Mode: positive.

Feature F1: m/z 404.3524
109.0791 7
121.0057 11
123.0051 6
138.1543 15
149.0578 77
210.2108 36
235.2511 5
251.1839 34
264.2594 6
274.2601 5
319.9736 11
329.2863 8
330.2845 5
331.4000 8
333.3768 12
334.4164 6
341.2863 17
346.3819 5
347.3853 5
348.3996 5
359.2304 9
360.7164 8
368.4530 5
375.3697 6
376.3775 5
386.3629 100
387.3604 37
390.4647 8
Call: Best ion formula, uncertain: C26H46NO2+. Retention time: 43.0 min.

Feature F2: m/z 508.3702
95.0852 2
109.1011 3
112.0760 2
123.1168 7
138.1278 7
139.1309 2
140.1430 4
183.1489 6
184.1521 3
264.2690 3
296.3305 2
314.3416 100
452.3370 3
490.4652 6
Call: By mass alone: 138.1278 C9H16N+, 123.1168 C9H15+. Retention time: 45.3 min.

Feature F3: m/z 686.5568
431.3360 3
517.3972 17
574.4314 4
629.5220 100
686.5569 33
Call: Candidate ion formulas, none certain: C39H76NO8+ 0.36. Retention time: 43.3 min.

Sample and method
Organism: Homo sapiens
MS platform: LTQ Orbitrap Velos
Preparation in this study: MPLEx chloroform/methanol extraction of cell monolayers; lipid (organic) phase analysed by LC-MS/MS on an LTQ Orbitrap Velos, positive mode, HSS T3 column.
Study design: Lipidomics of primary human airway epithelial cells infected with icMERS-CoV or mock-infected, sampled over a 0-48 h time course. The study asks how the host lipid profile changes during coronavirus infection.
Run details: material: primary human airway epithelial cells; method: lipidomics LC-MS/MS positive mode, HSS T3 column, LTQ Orbitrap Velos; treatment: mock infection; time: 0 h
Study: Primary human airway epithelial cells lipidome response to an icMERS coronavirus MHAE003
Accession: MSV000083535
